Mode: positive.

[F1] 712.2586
145.0300 40
175.0394 38 C10H7O3+
177.0553 100 C10H9O3+
178.0619 14
207.0659 35 C11H11O4+
326.1359 33
353.0982 20
355.1169 40 C20H19O6+
694.2451 63 C36H40NO13+
695.2595 25
Result: Likely formula C36H41NO14 ([M+H]+, ion C36H42NO14+). Class: Cinnamic acids and derivatives. RT 3.3 min.

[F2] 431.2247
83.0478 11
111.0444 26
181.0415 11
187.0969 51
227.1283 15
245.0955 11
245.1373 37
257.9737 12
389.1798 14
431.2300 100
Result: Tentative composition C21H35O9+. A better scan would help confirm this. RT 4.2 min.

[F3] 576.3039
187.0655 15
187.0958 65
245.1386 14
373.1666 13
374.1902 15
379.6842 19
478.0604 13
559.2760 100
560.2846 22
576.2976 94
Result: Losses from the precursor: NH3 to 559.2760. RT 6.7 min.

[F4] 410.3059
79.0557 7
121.0653 31 C8H9O+
150.0937 19
152.1071 53 C9H14NO+
153.1081 9
217.1920 8
259.2205 8
316.2231 6
387.1755 7
410.3036 100 C27H40NO2+ precursor
Result: Tentative composition C27H40NO2+. RT 9.0 min.
Possible structures for C27H39NO2 [M+H]+ (probability): COc1ccc(CN(CCC2(Cc3ccccc3)CCOC(C)(C)C2)C(C)C)cc1 14%; CCCN(CCC(c1ccccc1)C1CCOC(C)(C)C1)Cc1ccc(OC)cc1 9%; none of these 77%

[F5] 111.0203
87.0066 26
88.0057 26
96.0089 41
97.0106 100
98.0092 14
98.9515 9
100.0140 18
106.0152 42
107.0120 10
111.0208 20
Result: By mass alone: 96.0089 C4H2NO2+. RT 9.2 min.

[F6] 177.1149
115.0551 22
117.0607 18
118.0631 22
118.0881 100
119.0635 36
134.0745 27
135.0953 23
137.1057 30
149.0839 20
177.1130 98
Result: Losses from the precursor: C2H4 to 149.0839. RT 14.6 min.

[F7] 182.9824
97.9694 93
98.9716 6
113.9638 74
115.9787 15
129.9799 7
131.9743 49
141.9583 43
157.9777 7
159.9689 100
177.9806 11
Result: Likely inorganic or metal-containing ion. RT 15.0 min.

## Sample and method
Organism or sample type: Citrus sinensis
Instrument: maXis 4G
Preparation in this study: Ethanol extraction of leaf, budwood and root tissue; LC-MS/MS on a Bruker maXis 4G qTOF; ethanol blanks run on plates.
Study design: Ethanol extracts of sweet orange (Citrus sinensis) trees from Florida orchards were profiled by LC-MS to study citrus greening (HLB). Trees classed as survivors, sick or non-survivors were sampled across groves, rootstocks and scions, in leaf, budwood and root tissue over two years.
Health: Survivor
Strain: Hamlin scion
Genotype: rootstock Swingle
Disease rating: 1
Material: Budwood
Extract: ethanol
Setting: orchard grove
Title: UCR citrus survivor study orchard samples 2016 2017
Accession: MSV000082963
